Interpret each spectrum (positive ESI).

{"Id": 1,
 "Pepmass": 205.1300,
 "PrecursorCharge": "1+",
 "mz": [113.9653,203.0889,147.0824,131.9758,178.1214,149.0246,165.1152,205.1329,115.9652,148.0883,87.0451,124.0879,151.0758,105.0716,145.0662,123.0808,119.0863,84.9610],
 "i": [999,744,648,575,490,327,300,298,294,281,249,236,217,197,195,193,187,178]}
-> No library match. Formula: undetermined. By mass alone: 123.0808 C8H11O+. Eluted at 227 s.

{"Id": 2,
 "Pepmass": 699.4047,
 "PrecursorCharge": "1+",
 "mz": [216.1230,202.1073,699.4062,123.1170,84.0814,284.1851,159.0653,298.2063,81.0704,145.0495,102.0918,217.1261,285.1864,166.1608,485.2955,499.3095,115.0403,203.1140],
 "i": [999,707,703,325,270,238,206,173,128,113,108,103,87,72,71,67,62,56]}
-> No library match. Formula: undetermined. By mass alone: 123.1170 C9H15+, 102.0918 C5H12NO+, 84.0814 C5H10N+, 81.0704 C6H9+. Eluted at 145 s.

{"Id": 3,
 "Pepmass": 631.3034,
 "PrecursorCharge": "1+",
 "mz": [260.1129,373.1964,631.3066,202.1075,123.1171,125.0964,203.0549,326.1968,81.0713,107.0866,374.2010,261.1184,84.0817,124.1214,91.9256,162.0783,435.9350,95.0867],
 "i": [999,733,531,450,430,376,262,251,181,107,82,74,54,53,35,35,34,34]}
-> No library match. Formula: undetermined. By mass alone: 125.0964 C8H13O+, 123.1171 C9H15+, 84.0817 C5H10N+. Eluted at 197 s.

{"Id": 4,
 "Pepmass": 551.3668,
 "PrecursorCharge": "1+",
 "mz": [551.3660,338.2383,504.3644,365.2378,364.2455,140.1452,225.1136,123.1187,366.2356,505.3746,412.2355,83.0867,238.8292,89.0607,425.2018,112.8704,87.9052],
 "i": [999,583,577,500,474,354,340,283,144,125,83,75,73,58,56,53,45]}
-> The ion is C28H52N2NaO7+. Another ion of the same compound would help confirm this. Eluted at 265 s.

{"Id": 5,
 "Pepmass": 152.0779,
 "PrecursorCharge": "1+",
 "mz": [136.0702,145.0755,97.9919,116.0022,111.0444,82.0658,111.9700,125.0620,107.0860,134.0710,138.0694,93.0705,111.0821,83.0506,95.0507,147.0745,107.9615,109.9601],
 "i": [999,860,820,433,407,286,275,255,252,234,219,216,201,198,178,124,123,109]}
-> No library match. Formula: undetermined. Eluted at 178 s.

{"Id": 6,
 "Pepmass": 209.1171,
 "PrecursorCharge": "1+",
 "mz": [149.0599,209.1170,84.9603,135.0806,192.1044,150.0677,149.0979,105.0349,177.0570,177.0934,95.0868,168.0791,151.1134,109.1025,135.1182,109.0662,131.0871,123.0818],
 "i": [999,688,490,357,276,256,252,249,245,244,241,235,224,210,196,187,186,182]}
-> The ion is C12H17O3+. A better scan would help confirm this. Eluted at 197 s.

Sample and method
Listed for the study as a whole: Homo sapiens, environmental samples
Instrument: Orbitrap (Q-Exactive)
Study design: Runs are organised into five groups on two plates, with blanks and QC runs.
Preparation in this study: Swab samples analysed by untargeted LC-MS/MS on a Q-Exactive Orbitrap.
Material: swab
MassIVE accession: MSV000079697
